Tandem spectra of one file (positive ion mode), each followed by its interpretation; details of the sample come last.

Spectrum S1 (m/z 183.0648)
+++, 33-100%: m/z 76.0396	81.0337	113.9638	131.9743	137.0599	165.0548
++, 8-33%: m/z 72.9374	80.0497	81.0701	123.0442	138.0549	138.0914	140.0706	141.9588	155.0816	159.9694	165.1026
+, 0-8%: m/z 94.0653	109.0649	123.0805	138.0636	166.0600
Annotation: C9H11O4+; most likely C9H10O4 as [M+H]+. No structure assigned. Much of the strong signal is not assigned to this ion. Retention 51 s.

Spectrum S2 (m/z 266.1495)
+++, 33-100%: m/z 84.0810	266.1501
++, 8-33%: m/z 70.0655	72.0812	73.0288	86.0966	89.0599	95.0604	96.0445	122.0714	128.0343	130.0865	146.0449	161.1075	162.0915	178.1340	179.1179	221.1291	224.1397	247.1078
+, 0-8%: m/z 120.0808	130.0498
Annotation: Neutral losses: C2H2O to 224.1397, CH3NO to 221.1291. By mass alone: 161.1075 C10H13N2+, 130.0865 C6H12NO2+, 130.0498 C5H8NO3+, 128.0343 C5H6NO3+, 120.0808 C8H10N+, 95.0604 C5H7N2+, 89.0599 C4H9O2+, 86.0966 C5H12N+, 84.0810 C5H10N+, 73.0288 C3H5O2+, 72.0812 C4H10N+, 70.0655 C4H8N+. Formula candidates: C13H20N3O3+, score 0.43. Retention 43 s.

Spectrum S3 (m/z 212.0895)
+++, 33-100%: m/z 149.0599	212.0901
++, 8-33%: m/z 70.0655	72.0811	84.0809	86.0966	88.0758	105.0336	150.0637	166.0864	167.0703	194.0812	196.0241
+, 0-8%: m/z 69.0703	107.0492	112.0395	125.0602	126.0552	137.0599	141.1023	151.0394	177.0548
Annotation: Ion formula C8H15NNaO4+; adduct and structure open. Another ion of the same compound would help confirm this. Retention 57 s.

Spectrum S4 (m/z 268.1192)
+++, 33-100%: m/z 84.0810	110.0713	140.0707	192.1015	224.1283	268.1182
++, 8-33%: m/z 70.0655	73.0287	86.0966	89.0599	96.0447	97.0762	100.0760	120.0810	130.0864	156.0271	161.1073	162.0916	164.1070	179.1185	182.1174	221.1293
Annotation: By mass alone: 161.1073 C10H13N2+, 120.0810 C8H10N+, 100.0760 C5H10NO+, 97.0762 C5H9N2+, 96.0447 C5H6NO+, 89.0599 C4H9O2+, 86.0966 C5H12N+, 84.0810 C5H10N+, 73.0287 C3H5O2+, 70.0655 C4H8N+. Retention 45 s.

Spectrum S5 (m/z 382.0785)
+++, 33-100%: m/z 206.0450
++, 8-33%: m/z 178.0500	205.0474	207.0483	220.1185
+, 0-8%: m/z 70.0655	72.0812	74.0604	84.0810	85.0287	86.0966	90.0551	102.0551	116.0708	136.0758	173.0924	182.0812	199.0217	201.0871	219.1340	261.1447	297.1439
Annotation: Neutral losses: C6H8O6 to 206.0450. By mass alone: 102.0551 C4H8NO2+, 85.0287 C4H5O2+, 72.0812 C4H10N+. Retention 44 s.

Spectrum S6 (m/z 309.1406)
+++, 33-100%: m/z 84.0810 [C5H10N+]	309.1420 [C13H22N2NaO5+ (precursor)]
++, 8-33%: m/z 60.0449 [C2H6NO+]	70.0655 [C4H8N+]	72.0811 [C4H10N+]	86.0967 [C5H12N+]	116.0708 [C5H10NO2+]	120.0810 [C8H10N+]	126.0918 [C7H12NO+]	129.1026 [C6H13N2O+]	130.0864 [C6H12NO2+]	138.0549 [C7H8NO2+]	177.1024 [C10H13N2O+]	213.1238 [C10H17N2O3+]	221.1265 [C10H18N2NaO2+]
+, 0-8%: m/z 84.0445 [C4H6NO+]	110.0712	136.0620	137.1074 [C8H13N2+]	172.0969 [C8H14NO3+]	222.1101 [C10H17NNaO3+]	292.1283
Annotation: C13H22N2NaO5+; most likely C13H22N2O5 as [M+Na]+. No structure assigned. Class: Carboxylic acids and derivatives. Another ion of the same compound would help confirm this. Confidence 0.82. Retention 46 s.

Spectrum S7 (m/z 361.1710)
+++, 33-100%: m/z 86.0966 [C5H12N+]	230.0777 [C8H12N3O5+]
++, 8-33%: m/z 70.0655 [C4H8N+]	72.0811 [C4H10N+]	84.0810 [C5H10N+]	87.0555 [C3H7N2O+]	88.0395 [C3H6NO2+]	132.1022 [C6H14NO2+]	163.0756 [C10H11O2+]	165.0551 [C9H9O3+]	166.0865 [C9H12NO2+]	169.0497 [C8H9O4+]	184.0721 [C7H10N3O3+]	184.0971 [C9H14NO3+]	185.0559 [C7H9N2O4+]	185.1649 [C10H21N2O+]	201.1237 [C9H17N2O3+]	202.0826 [C7H12N3O4+]	212.0671 [C8H10N3O4+]	213.1599 [C11H21N2O2+]	239.0230	247.1293 [C10H19N2O5+]
Annotation: C14H25N4O7+; most likely C14H24N4O7 as [M+H]+. No structure assigned. Confidence 0.95. Retention 48 s.
Possible structures for C14H24N4O7 [M+H]+ (probability): Asn-Asp-Ile, CCC(C)C(NC(=O)C(CC(=O)O)NC(=O)C(N)CC(N)=O)C(=O)O, p=0.30 | Asn-Asp-Leu, CC(C)CC(NC(=O)C(CC(=O)O)NC(=O)C(N)CC(N)=O)C(=O)O, p=0.03 | none of these, p=0.67

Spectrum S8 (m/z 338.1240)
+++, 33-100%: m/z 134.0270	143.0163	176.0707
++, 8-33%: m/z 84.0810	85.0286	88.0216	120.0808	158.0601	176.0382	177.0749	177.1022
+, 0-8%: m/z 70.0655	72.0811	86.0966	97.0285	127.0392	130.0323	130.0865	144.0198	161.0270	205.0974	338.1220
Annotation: Neutral losses: C6H10O5 to 176.0707, C6H12O6 to 158.0601. By mass alone: 130.0865 C6H12NO2+, 120.0808 C8H10N+, 86.0966 C5H12N+, 85.0286 C4H5O2+, 84.0810 C5H10N+. Retention 55 s.

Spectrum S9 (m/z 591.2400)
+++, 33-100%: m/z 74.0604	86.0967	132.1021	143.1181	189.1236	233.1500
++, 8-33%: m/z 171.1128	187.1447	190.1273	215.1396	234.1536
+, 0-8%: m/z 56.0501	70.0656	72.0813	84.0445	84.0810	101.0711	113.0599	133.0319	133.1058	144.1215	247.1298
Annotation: By mass alone: 86.0967 C5H12N+, 84.0810 C5H10N+, 74.0604 C3H8NO+, 72.0813 C4H10N+, 70.0656 C4H8N+. Retention 42 s.

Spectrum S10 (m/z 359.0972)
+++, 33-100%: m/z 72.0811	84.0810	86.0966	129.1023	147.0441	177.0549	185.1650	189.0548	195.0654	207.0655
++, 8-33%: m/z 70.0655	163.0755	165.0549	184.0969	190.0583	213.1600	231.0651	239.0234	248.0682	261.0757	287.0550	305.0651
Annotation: Neutral losses: 3 H2O to 305.0651. By mass alone: 86.0966 C5H12N+, 84.0810 C5H10N+, 72.0811 C4H10N+, 70.0655 C4H8N+. Retention 46 s.

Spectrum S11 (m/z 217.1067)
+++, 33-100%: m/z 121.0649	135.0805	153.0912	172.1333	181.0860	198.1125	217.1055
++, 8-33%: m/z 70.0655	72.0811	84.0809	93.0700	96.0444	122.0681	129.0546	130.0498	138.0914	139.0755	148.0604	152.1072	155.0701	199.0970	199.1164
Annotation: Neutral losses: H2O to 199.0970, 2 H2O to 181.0860, CH2O2 + H2O to 153.0912. By mass alone: 93.0700 C7H9+, 84.0809 C5H10N+, 72.0811 C4H10N+, 70.0655 C4H8N+. Retention 54 s.

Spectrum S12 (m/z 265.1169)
+++, 33-100%: m/z 84.0810 [C5H10N+]	86.0966 [C5H12N+]	122.0714	128.0343 [C5H6NO3+]	146.0450 [C5H8NO4+]	247.1079	265.1169 [C11H18N2NaO4+ (precursor)]
++, 8-33%: m/z 70.0655 [C4H8N+]	72.0812 [C4H10N+]	84.0444 [C4H6NO+]	95.0492 [C6H7O+]	100.0396 [C4H6NO2+]	120.0810 [C8H10N+]	129.1023 [C6H13N2O+]	130.0502 [C5H8NO3+]	130.0864 [C6H12NO2+]	138.0918 [C8H12NO+]	140.0707 [C7H10NO2+]	144.0479	232.0858	242.0339	248.1118
Annotation: Tentative composition C11H18N2NaO4+. Another ion of the same compound would help confirm this. Confidence 0.76. Retention 47 s.

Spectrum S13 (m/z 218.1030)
+++, 33-100%: m/z 60.0449 [C2H6NO+]	72.0811 [C4H10N+]	84.0446 [C4H6NO+]	86.0966 [C5H12N+]	130.0500 [C5H8NO3+]	132.1020 [C6H14NO2+]	135.0807	148.0606 [C5H10NO4+]	172.1334	173.1279
++, 8-33%: m/z 70.0655 [C4H8N+]	71.0496 [C4H7O+]	84.0811 [C5H10N+]	87.0443 [C4H7O2+]	102.0551 [C4H8NO2+]	112.1122 [C7H14N+]	122.0683	129.0547 [C6H9O3+]	153.0914	175.1236	181.0859	199.1161
Annotation: Tentatively 2-(butanoylamino)pentanedioic acid, CCCC(=O)NC(CCC(=O)O)C(=O)O or a related isomer (C9H15NO5, [M+H]+). Class: Carboxylic acids and derivatives. Confidence 0.53. Retention 51 s.
Possible structures for C9H15NO5 [M+H]+ (probability): 2-(butanoylamino)pentanedioic acid, CCCC(=O)NC(CCC(=O)O)C(=O)O, p=0.32 | none of these, p=0.68

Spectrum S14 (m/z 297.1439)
+++, 33-100%: m/z 192.1020 [C11H14NO2+]	297.1441 [C14H21N2O5+ (precursor)]
++, 8-33%: m/z 210.1126 [C11H16NO3+]	234.1127 [C13H16NO3+]	255.1339 [C12H19N2O4+]	262.1073 [C14H16NO4+]	280.1174 [C14H18NO5+]
+, 0-8%: m/z 84.0810 [C5H10N+]	86.0966 [C5H12N+]	120.0808 [C8H10N+]	126.0550 [C6H8NO2+]	130.0863 [C6H12NO2+]	131.0578	132.0808 [C9H10N+]	193.1054	194.1176 [C11H16NO2+]	198.0913	211.1445	216.1022 [C13H14NO2+]	252.1227 [C13H18NO4+]	253.1548 [C13H21N2O3+]	279.1335 [C14H19N2O4+]
Annotation: C14H21N2O5+; most likely C14H20N2O5 as [M+H]+. No structure assigned. This scan alone may not settle the call. Confidence 0.78. Retention 40 s.
Possible structures (probability): CC(=O)NC(CCCCn1ccc(=O)c(O)c1C)C(=O)O as [M+H]+ (in silico), p=0.05 | CC(=O)NC(CCCC[n+]1cc(O)cc(CO)c1)C(=O)O as [M]+, p=0.04 | CC(=O)NC(CCCCn1cc(O)c(=O)cc1C)C(=O)O as [M+H]+ (in silico), p=0.04 | none of these, p=0.87

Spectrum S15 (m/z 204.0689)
+++, 33-100%: m/z 82.0654 [C5H8N+]	86.0967 [C5H12N+]	120.0809 [C8H10N+]	140.0530 [C7H10NS+]	186.0587 [C8H12NO2S+]	204.0693 [C8H14NO3S+ (precursor)]
++, 8-33%: m/z 60.0450 [C2H6NO+]	69.0702 [C5H9+]	84.0446 [C4H6NO+]	84.0810 [C5H10N+]	86.0061 [C3H4NS+]	100.0394 [C4H6NO2+]	103.0391 [C4H7O3+]	105.0007 [C3H5O2S+]	126.0550 [C6H8NO2+]	130.0866 [C6H12NO2+]	132.0116 [C4H6NO2S+]	132.1020 [C6H14NO2+]	147.1129	168.1023	186.1127	187.0617
Annotation: C8H14NO3S+; most likely C8H13NO3S as [M+H]+. No structure assigned. Class: Carboxylic acids and derivatives. Confidence 0.82. Retention 51 s.

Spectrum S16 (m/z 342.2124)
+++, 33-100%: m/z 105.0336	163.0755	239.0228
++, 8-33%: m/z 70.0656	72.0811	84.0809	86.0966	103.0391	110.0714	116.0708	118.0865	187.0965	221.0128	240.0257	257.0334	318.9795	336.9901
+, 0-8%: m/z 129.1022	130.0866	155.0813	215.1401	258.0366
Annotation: By mass alone: 130.0866 C6H12NO2+, 118.0865 C5H12NO2+, 116.0708 C5H10NO2+, 103.0391 C4H7O3+, 86.0966 C5H12N+, 84.0809 C5H10N+, 72.0811 C4H10N+, 70.0656 C4H8N+. Retention 52 s.

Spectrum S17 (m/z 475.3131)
+++, 33-100%: m/z 72.0811 [C4H10N+]	140.1070 [C8H14NO+]	231.1705 [C11H23N2O3+]	245.1496 [C11H21N2O4+]
++, 8-33%: m/z 70.0654 [C4H8N+]	84.0809 [C5H10N+]	86.0966 [C5H12N+]	132.1021 [C6H14NO2+]	203.1389 [C9H19N2O3+]	227.1397 [C11H19N2O3+]
+, 0-8%: m/z 55.0548	116.0707 [C5H10NO2+]	129.1021 [C6H13N2O+]	141.1109	157.1338 [C8H17N2O+]	173.0919 [C7H13N2O3+]	185.1647 [C10H21N2O+]	204.0549	229.1548 [C11H21N2O3+]	230.1586	232.1728	246.1523
Annotation: Tentative composition C22H43N4O7+. Confidence 0.55. Retention 58 s.
Possible structures for C22H39N3O7 [M+NH4]+ (probability): CC(C)C(NC(=O)OC(C)(C)C)C(=O)NCC1CCC(C(=O)NC(C(=O)O)C(C)O)CC1, p=0.11 | none of these, p=0.89

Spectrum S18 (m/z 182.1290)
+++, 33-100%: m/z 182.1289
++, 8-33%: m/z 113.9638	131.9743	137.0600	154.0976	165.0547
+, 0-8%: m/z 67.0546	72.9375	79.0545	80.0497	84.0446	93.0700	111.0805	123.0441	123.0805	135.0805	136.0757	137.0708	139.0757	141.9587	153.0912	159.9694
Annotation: Tentative composition C9H16N3O+. Retention 57 s.

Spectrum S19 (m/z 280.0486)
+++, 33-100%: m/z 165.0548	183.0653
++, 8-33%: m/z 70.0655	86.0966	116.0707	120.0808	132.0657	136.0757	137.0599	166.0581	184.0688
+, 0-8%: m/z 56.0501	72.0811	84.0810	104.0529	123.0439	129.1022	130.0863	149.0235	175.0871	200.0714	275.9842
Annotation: By mass alone: 132.0657 C5H10NO3+, 120.0808 C8H10N+, 116.0707 C5H10NO2+, 86.0966 C5H12N+, 84.0810 C5H10N+, 72.0811 C4H10N+, 70.0655 C4H8N+. Retention 54 s.

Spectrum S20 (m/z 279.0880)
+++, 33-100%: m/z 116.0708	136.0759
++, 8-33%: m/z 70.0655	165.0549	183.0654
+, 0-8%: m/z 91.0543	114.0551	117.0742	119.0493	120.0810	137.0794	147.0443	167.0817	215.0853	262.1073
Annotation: By mass alone: 70.0655 C4H8N+. Retention 48 s.

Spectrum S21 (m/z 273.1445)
+++, 33-100%: m/z 70.0655 [C4H8N+]	72.0811 [C4H10N+]	84.0809 [C5H10N+]	86.0966 [C5H12N+]	116.0707 [C5H10NO2+]	128.1070 [C7H14NO+]	129.1023 [C6H13N2O+]	167.1180 [C9H15N2O+]	184.1081	185.1282 [C9H17N2O2+]	226.1202	227.1398 [C11H19N2O3+]
++, 8-33%: m/z 84.0444 [C4H6NO+]	110.0602 [C6H8NO+]	126.0914 [C7H12NO+]	140.1070 [C8H14NO+]	155.0703 [C8H11O3+]	185.1115	186.1318	231.1353 [C10H19N2O4+]	255.1341 [C12H19N2O4+]	273.1447 [C12H21N2O5+ (precursor)]
Annotation: Tentative composition C12H21N2O5+. Another ion of the same compound would help confirm this. Confidence 0.87. Retention 52 s.

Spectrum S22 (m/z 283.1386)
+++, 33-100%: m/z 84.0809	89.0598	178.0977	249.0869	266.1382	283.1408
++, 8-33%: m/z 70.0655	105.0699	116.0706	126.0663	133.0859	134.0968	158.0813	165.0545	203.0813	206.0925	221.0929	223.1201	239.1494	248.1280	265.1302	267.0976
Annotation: Neutral losses: CO2 to 239.1494. By mass alone: 116.0706 C5H10NO2+, 89.0598 C4H9O2+, 84.0809 C5H10N+, 70.0655 C4H8N+. Formula candidates: C12H19N4O4+, score 0.41. Retention 55 s.

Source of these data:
Organism: Mus musculus
MS platform: QExactive
Sample metadata: material: feces; strain: DBA/2J; time: 1 week
Project: Mouse Paroxetine administration
MassIVE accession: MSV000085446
